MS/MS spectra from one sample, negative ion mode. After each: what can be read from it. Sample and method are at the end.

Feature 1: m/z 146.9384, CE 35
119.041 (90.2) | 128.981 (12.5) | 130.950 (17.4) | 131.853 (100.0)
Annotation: Likely inorganic or metal-containing ion. Retention time: 5.1 min.

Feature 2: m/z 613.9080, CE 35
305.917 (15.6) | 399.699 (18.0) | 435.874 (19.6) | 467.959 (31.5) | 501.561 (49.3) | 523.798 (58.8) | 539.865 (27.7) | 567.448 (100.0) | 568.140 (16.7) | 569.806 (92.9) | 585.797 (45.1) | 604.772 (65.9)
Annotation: Likely inorganic or metal-containing ion. Retention time: 5.2 min.

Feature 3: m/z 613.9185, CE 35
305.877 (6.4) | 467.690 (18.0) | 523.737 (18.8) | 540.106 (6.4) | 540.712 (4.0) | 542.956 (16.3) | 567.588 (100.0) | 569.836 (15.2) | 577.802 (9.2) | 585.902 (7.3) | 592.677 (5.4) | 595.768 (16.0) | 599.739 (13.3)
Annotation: Likely inorganic or metal-containing ion. The spectrum may be mixed. Retention time: 5.4 min.

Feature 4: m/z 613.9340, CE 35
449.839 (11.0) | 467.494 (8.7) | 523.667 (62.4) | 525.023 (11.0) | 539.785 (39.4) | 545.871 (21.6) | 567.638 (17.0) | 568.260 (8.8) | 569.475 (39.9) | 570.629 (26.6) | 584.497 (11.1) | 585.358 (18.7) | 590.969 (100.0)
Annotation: Likely inorganic or metal-containing ion. The spectrum may be mixed. Retention time: 5.7 min.

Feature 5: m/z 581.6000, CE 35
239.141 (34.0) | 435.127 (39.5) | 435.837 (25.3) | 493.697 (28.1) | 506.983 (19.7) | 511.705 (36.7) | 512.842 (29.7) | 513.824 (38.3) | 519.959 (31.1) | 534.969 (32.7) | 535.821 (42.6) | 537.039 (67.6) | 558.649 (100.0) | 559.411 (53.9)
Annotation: Likely inorganic or metal-containing ion. Retention time: 6.5 min.

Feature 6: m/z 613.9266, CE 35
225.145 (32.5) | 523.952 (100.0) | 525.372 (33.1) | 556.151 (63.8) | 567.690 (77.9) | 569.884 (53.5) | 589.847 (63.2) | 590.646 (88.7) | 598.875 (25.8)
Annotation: Likely inorganic or metal-containing ion. The spectrum may be mixed. Retention time: 7.7 min.

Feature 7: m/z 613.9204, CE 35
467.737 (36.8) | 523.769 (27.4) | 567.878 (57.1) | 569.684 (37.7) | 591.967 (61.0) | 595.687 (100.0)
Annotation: Likely inorganic or metal-containing ion. Retention time: 7.8 min.

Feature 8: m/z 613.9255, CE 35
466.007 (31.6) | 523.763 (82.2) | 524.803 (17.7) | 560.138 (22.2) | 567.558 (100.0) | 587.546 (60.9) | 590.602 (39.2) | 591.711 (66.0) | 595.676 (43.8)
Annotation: Likely inorganic or metal-containing ion. The spectrum may be mixed. Retention time: 8.3 min.

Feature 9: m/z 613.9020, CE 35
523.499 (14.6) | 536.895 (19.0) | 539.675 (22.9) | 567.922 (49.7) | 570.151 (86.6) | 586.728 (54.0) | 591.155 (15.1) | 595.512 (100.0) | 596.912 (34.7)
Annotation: Likely inorganic or metal-containing ion. The spectrum may be mixed. Retention time: 8.5 min.

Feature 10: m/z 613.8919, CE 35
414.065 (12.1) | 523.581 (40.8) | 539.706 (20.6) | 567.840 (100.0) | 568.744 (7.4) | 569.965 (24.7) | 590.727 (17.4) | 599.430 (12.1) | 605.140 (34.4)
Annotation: Likely inorganic or metal-containing ion. The spectrum may be mixed. Retention time: 8.6 min.

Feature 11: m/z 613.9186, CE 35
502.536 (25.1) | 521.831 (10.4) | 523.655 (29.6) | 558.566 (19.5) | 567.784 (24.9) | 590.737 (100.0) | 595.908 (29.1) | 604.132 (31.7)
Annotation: Likely inorganic or metal-containing ion. Retention time: 9.1 min.

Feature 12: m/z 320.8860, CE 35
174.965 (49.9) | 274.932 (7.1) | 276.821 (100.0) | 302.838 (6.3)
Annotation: Likely inorganic or metal-containing ion. Retention time: 9.3 min.

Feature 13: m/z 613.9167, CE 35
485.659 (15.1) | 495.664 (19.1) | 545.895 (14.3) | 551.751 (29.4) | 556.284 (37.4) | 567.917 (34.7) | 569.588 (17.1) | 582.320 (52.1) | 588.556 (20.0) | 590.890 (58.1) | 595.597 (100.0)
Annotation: Likely inorganic or metal-containing ion. The spectrum may be mixed. Retention time: 9.8 min.

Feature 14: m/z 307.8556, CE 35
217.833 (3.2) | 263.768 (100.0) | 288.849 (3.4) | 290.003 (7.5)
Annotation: Likely inorganic or metal-containing ion. Retention time: 9.9 min.

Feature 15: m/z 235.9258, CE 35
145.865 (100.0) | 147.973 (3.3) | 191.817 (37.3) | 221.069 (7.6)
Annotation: Likely inorganic or metal-containing ion. Retention time: 10.4 min.

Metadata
Instrument: LTQ-FT (Thermo Fisher Scientific)
This injection: blank or medium control
Study: LC-MS analysis of parsley
Accession: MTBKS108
